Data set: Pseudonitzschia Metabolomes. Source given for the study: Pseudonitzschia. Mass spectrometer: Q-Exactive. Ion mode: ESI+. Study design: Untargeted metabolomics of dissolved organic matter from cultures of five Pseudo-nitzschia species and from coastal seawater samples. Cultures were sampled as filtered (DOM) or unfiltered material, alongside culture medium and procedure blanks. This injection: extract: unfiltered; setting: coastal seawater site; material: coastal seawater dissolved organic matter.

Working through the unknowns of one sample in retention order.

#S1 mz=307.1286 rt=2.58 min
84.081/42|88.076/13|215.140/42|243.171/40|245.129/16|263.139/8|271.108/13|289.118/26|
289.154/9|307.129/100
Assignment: Low-mass fragments fit 88.076 C4H10NO+, 84.081 C5H10N+. Possible markers: 84.081 (lysine or pipecolate immonium).

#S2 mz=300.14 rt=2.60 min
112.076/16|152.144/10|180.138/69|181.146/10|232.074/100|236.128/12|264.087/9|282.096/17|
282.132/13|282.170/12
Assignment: Unknown.

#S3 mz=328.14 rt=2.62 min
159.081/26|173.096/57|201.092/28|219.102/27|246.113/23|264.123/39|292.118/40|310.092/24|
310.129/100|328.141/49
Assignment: No confident match or formula.

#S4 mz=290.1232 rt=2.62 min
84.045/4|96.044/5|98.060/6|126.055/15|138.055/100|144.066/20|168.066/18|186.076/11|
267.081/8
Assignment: Low-mass fragments fit 144.066 C6H10NO3+.

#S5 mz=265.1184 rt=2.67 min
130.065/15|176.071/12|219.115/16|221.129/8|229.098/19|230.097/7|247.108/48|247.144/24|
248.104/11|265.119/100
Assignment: Low-mass fragments fit 130.065 C9H8N+. Possible markers: 130.065 (indole methylene).

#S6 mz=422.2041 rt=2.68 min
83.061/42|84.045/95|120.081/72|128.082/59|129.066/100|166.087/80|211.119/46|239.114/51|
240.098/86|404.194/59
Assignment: Low-mass fragments fit 129.066 C5H9N2O2+, 120.081 C8H10N+, 84.045 C4H6NO+, 83.061 C4H7N2+. Possible markers: 120.081 (phenylalanine immonium), 84.045 (glutamate or glutamine fragment).

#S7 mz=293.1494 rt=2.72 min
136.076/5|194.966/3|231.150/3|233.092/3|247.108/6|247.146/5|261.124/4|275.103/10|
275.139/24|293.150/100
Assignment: No annotation.

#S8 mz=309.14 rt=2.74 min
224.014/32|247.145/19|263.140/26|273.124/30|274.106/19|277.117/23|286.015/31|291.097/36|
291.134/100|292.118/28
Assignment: Not annotated.

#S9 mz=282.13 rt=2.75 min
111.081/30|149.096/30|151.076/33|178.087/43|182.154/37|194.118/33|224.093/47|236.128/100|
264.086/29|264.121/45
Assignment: No annotation.

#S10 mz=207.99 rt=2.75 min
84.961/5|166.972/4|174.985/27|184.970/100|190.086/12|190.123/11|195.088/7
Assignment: Likely inorganic or metal-containing ion. Confidence 0.80.

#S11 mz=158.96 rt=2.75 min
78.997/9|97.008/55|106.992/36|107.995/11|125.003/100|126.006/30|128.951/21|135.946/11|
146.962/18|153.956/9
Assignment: Likely inorganic or metal-containing ion. A better scan would help confirm this. Confidence 0.77.

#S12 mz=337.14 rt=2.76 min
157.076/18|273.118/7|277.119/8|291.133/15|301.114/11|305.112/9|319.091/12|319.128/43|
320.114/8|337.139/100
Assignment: Low-mass fragments fit 157.076 C10H9N2+.

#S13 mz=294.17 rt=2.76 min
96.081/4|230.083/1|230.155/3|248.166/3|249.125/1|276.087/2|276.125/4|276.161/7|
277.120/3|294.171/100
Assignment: Low-mass fragments fit 96.081 C6H10N+.

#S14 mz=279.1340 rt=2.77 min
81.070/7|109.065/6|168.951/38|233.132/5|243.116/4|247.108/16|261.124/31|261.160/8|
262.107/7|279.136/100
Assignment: Low-mass fragments fit 109.065 C7H9O+, 81.070 C6H9+.

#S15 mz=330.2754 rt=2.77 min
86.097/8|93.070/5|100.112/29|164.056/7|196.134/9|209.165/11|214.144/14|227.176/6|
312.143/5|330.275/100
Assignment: Low-mass fragments fit 100.112 C6H14N+, 93.070 C7H9+, 86.097 C5H12N+. Possible markers: 86.097 (leucine or isoleucine immonium).

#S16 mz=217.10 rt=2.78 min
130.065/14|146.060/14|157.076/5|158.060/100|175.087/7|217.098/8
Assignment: Unassigned.

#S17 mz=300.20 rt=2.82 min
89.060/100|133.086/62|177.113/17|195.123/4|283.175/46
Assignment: Low-mass fragments fit 89.060 C4H9O2+. Possible markers: 89.060 (polyethylene glycol unit). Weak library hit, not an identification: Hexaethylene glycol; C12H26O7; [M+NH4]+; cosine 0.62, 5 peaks.

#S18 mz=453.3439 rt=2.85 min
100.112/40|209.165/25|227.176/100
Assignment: Possibly a dimer of the ion at 227.176. Low-mass fragments fit 100.112 C6H14N+.

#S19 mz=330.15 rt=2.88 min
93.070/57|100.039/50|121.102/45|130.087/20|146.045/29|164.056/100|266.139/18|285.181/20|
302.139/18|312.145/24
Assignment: Low-mass fragments fit 121.102 C9H13+, 100.039 C4H6NO2+, 93.070 C7H9+.

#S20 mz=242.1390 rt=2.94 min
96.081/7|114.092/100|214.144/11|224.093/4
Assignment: Low-mass fragments fit 96.081 C6H10N+.

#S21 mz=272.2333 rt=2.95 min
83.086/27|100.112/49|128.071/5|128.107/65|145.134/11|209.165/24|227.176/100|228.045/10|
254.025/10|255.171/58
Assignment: Low-mass fragments fit 100.112 C6H14N+, 83.086 C6H11+.

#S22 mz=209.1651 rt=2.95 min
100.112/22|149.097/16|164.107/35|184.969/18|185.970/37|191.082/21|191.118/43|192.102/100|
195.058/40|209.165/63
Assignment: Low-mass fragments fit 149.097 C10H13O+, 100.112 C6H14N+.

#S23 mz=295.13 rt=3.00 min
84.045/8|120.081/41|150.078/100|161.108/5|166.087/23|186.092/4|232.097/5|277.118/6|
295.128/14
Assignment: Low-mass fragments fit 120.081 C8H10N+, 84.045 C4H6NO+. Possible markers: 120.081 (phenylalanine immonium).

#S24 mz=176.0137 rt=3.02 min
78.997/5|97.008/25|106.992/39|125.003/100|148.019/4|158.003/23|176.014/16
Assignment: Unassigned.

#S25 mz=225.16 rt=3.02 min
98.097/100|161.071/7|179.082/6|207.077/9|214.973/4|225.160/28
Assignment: Low-mass fragments fit 98.097 C6H12N+.

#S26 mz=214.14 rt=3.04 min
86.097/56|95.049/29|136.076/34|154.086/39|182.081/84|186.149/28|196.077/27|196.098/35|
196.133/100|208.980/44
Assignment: Low-mass fragments fit 86.097 C5H12N+. Possible markers: 86.097 (leucine or isoleucine immonium).

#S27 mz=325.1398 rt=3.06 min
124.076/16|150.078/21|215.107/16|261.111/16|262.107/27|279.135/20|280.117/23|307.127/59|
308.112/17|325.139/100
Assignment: Low-mass fragments fit 124.076 C7H10NO+.

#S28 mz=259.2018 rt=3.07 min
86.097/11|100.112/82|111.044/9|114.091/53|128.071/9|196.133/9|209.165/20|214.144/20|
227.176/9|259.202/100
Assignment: Low-mass fragments fit 100.112 C6H14N+, 86.097 C5H12N+.

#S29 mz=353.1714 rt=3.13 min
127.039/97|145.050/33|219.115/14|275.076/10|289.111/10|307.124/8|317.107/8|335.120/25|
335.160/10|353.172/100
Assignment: No confident match or formula.

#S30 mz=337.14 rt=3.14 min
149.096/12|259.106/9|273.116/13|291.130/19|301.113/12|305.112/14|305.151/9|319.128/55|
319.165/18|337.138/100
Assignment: Unknown.
